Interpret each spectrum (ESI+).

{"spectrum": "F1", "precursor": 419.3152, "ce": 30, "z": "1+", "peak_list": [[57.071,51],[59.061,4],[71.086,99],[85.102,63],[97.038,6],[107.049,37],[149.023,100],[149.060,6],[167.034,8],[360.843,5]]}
Fragments with one fitting formula: 149.023 C8H5O3+, 107.049 C7H7O+, 85.102 C6H13+. No formula scored well. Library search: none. tR 998 s.

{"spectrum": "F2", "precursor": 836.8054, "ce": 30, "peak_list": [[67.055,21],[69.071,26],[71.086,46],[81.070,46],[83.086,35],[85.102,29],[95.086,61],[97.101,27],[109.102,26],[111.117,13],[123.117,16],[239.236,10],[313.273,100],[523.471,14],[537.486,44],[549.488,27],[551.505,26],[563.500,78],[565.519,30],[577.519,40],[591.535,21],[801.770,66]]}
Losses from the precursor: H2O + NH3 to 801.770. Fragments: 801.770 C53H101O4+, 95.086 C7H11+, 85.102 C6H13+, 83.086 C6H11+, 81.070 C6H9+, 71.086 C5H11+. Tentative composition C53H106NO5+. Class: Glycerolipids. Estimated probability 0.81. The spectrum may be mixed. tR 1003 s.

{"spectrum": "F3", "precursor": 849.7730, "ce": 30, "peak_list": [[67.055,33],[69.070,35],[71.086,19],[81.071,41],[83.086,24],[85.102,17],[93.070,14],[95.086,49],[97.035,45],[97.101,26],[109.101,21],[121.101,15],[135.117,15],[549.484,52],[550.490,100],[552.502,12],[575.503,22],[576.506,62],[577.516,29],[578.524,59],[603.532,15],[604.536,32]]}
Ion formula C53H102NO6+; adduct and structure open. What was isolated is the M+1 isotope of that ion. tR 1005 s.

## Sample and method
Organism: Mus musculus
Acquired on: Thermo Q Exactive Plus Orbitrap
Sample metadata: time: 48 hours after transfection; material: Neuro2A cells; strain: N2A Piezo1 knockout cell line; method: positive ionization, reversed phase lipidomics; chromatography: Reversed phase; Agilent InfinityLab Poroshell 120 EC-C18 (100 x 3mm,2.7um)
Data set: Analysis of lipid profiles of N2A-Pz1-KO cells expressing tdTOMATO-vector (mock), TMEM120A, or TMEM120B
